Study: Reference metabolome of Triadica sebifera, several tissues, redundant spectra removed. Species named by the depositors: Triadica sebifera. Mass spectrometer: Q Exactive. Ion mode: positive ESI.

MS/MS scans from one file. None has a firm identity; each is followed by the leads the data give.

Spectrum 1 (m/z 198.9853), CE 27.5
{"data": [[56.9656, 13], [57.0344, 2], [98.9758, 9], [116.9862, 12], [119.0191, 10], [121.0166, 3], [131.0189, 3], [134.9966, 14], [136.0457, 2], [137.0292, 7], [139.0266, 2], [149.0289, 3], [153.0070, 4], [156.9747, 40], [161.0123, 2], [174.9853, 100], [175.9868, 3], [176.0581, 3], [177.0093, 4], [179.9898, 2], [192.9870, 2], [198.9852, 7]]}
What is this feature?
Reads as inorganic or metal-containing ion.

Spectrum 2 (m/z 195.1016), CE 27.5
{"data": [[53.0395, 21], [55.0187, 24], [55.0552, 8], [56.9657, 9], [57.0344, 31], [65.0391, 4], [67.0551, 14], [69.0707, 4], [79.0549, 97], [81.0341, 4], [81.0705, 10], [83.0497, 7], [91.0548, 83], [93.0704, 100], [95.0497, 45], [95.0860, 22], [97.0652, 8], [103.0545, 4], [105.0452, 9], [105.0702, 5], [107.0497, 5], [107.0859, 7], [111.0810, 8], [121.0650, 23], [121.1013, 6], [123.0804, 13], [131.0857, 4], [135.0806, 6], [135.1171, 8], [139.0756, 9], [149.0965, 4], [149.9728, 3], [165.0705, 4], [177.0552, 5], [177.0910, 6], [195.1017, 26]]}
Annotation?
Ion C11H15O3+, likely [M+H]+ of C11H14O3; structure open.
Peaks: 195.1017 C11H15O3+ (precursor); 177.0910 C11H13O2+ (loss of H2O); 149.0965 C10H13O+ (loss of CH2O2); 139.0756 C8H11O2+ (loss of C3H4O); 135.0806 C9H11O+ (loss of C2H4O2); 131.0857 C10H11+ (loss of CH2O2 + H2O); 123.0804 C8H11O+ (loss of C3H4O2); 121.1013 C9H13+ (loss of C2H2O3); 121.0650 C8H9O+ (loss of C3H6O2); 111.0810 C7H11O+ (loss of C4H4O2); 107.0859 C8H11+ (loss of C3H4O3); 107.0497 C7H7O+ (loss of C4H8O2); 105.0702 C8H9+ (loss of C3H6O3); 97.0652 C6H9O+ (loss of C5H6O2); 95.0860 C7H11+; 95.0497 C6H7O+; 93.0704 C7H9+; 91.0548 C7H7+; 83.0497 C5H7O+; 81.0705 C6H9+; 79.0549 C6H7+; 67.0551 C5H7+; 57.0344 C3H5O+; 55.0552 C4H7+; 55.0187 C3H3O+; 53.0395 C4H5+

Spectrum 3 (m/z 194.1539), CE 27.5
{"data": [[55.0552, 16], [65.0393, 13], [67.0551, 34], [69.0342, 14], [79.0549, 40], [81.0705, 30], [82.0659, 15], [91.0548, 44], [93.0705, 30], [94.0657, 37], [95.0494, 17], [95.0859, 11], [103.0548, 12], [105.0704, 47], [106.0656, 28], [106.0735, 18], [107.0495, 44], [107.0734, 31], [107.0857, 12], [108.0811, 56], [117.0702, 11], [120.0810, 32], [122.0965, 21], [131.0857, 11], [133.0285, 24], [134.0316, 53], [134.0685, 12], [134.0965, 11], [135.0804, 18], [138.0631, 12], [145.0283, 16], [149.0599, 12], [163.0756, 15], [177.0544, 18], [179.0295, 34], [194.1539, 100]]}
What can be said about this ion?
Ion C12H20NO+, likely [M+H]+ of C12H19NO; structure open.
Peaks: 194.1539 C12H20NO+ (precursor); 135.0804 C9H11O+ (loss of C3H9N); 134.0965 C9H12N+ (loss of C3H8O); 131.0857 C10H11+ (loss of C2H9NO); 122.0965 C8H12N+ (loss of C4H8O); 120.0810 C8H10N+ (loss of C4H10O); 117.0702 C9H9+ (loss of C3H11NO); 108.0811 C7H10N+ (loss of C5H10O); 107.0857 C8H11+ (loss of C4H9NO); 107.0734 C7H9N+•; 107.0495 C7H7O+ (loss of C5H13N); 106.0656 C7H8N+ (loss of C5H12O); 105.0704 C8H9+ (loss of C4H11NO); 103.0548 C8H7+ (loss of C4H13NO); 95.0859 C7H11+ (loss of C5H9NO); 95.0494 C6H7O+ (loss of C6H13N); 94.0657 C6H8N+; 93.0705 C7H9+; 91.0548 C7H7+; 82.0659 C5H8N+; 81.0705 C6H9+; 79.0549 C6H7+; 69.0342 C4H5O+; 67.0551 C5H7+; 65.0393 C5H5+; 55.0552 C4H7+

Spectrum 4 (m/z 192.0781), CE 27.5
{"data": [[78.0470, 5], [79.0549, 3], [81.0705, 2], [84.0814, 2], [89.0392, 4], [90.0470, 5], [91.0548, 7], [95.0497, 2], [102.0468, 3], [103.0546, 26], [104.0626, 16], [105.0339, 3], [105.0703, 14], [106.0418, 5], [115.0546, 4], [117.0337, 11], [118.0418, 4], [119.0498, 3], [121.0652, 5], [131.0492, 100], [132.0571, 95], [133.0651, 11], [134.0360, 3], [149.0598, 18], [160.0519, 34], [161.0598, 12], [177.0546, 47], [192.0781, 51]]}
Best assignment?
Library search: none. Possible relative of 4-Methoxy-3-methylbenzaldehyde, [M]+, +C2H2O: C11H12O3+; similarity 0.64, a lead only. Formula: undetermined. Precursor loses CH4O to 160.0519, C2H4O2 to 132.0571. Fragments with one fitting formula: 103.0546 C8H7+, 91.0548 C7H7+.

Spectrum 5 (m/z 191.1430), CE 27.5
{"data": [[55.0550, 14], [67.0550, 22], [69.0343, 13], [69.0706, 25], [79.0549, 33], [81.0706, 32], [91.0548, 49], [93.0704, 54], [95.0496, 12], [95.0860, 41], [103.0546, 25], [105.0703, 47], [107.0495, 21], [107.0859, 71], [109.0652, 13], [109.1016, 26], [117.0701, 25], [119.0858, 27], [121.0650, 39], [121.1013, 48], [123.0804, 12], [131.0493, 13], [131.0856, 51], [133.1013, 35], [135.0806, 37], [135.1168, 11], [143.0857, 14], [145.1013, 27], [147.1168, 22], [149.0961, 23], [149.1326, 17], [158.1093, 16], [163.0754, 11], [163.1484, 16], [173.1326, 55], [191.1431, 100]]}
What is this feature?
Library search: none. Formula: undetermined. Precursor loses H2O to 173.1326, C3H6 to 149.0961, C2H6O to 145.1013, C4H8 to 135.0806. Fragments with one fitting formula: 173.1326 C13H17+, 163.1484 C12H19+, 149.1326 C11H17+, 149.0961 C10H13O+, 147.1168 C11H15+, 145.1013 C11H13+, 135.1168 C10H15+, 135.0806 C9H11O+, 133.1013 C10H13+, 131.0856 C10H11+, 123.0804 C8H11O+, 121.1013 C9H13+, 121.0650 C8H9O+, 119.0858 C9H11+, 117.0701 C9H9+, 109.1016 C8H13+, 109.0652 C7H9O+, 107.0859 C8H11+, 107.0495 C7H7O+, 105.0703 C8H9+, 103.0546 C8H7+, 95.0860 C7H11+, 95.0496 C6H7O+, 93.0704 C7H9+, 91.0548 C7H7+. Commonly read as 91.0548 (benzyl or tropylium), though other structures fit.

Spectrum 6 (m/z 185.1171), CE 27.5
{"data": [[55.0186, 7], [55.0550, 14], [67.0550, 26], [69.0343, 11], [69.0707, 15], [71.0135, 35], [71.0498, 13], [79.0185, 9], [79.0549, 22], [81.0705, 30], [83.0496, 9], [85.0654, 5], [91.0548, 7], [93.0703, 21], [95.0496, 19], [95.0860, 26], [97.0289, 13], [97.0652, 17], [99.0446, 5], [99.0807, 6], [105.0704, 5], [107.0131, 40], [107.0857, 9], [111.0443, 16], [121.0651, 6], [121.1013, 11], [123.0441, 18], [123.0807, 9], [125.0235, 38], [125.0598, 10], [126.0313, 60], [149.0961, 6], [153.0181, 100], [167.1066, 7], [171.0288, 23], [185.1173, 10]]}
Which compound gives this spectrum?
Composition C10H17O3+; not identified further.
Peaks: 185.1173 C10H17O3+ (precursor); 167.1066 C10H15O2+ (loss of H2O); 149.0961 C10H13O+ (loss of 2 H2O); 125.0598 C7H9O2+ (loss of C3H8O); 123.0807 C8H11O+ (loss of C2H6O2); 123.0441 C7H7O2+ (loss of C3H10O); 121.1013 C9H13+ (loss of CH2O2 + H2O); 121.0651 C8H9O+ (loss of C2H8O2); 111.0443 C6H7O2+ (loss of C4H10O); 107.0857 C8H11+ (loss of C2H6O3); 105.0704 C8H9+ (loss of C2H8O3); 99.0807 C6H11O+ (loss of C4H6O2); 99.0446 C5H7O2+ (loss of C5H10O); 97.0652 C6H9O+ (loss of C4H8O2); 97.0289 C5H5O2+ (loss of C5H12O); 95.0860 C7H11+ (loss of C3H6O3); 95.0496 C6H7O+ (loss of C4H10O2); 93.0703 C7H9+ (loss of C3H8O3); 91.0548 C7H7+ (loss of C3H10O3); 85.0654 C5H9O+; 83.0496 C5H7O+; 81.0705 C6H9+; 79.0549 C6H7+; 79.0185 C5H3O+; 71.0498 C4H7O+; 71.0135 C3H3O2+; 69.0707 C5H9+; 69.0343 C4H5O+; 67.0550 C5H7+; 55.0550 C4H7+; 55.0186 C3H3O+

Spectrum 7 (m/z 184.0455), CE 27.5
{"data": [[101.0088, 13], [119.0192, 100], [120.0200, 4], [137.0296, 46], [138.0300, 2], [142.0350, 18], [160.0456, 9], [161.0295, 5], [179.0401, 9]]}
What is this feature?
Probably not a sample metabolite as such: magnesium adduct ion, MgC6H10NO4+.

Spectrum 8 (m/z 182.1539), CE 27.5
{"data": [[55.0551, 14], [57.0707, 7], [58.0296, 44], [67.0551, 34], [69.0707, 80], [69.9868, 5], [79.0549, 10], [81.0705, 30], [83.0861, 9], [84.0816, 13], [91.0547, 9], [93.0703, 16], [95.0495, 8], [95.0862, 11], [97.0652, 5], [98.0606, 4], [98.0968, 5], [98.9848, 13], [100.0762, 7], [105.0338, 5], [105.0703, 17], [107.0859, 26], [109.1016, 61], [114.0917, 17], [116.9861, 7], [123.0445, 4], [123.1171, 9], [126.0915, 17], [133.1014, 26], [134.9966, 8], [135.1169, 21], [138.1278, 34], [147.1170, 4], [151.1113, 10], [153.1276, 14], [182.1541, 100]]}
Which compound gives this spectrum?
Ion C11H20NO+, likely [M+H]+ of C11H19NO; structure open.
Peaks: 182.1541 C11H20NO+ (precursor); 153.1276 C10H17O+ (loss of CH3N); 151.1113 C10H15O+ (loss of CH5N); 147.1170 C11H15+ (loss of H2O + NH3); 138.1278 C9H16N+ (loss of C2H4O); 135.1169 C10H15+ (loss of CH5NO); 133.1014 C10H13+ (loss of CH7NO); 126.0915 C7H12NO+ (loss of C4H8); 123.1171 C9H15+ (loss of C2H5NO); 114.0917 C6H12NO+ (loss of C5H8); 109.1016 C8H13+ (loss of C3H7NO); 107.0859 C8H11+ (loss of C3H9NO); 105.0703 C8H9+ (loss of C3H11NO); 100.0762 C5H10NO+ (loss of C6H10); 98.0968 C6H12N+ (loss of C5H8O); 98.0606 C5H8NO+ (loss of C6H12); 97.0652 C6H9O+ (loss of C5H11N); 95.0862 C7H11+ (loss of C4H9NO); 95.0495 C6H7O+ (loss of C5H13N); 93.0703 C7H9+ (loss of C4H11NO); 91.0547 C7H7+ (loss of C4H13NO); 84.0816 C5H10N+ (loss of C6H10O); 83.0861 C6H11+ (loss of C5H9NO); 81.0705 C6H9+; 79.0549 C6H7+; 69.0707 C5H9+; 67.0551 C5H7+; 58.0296 C2H4NO+; 57.0707 C4H9+; 55.0551 C4H7+
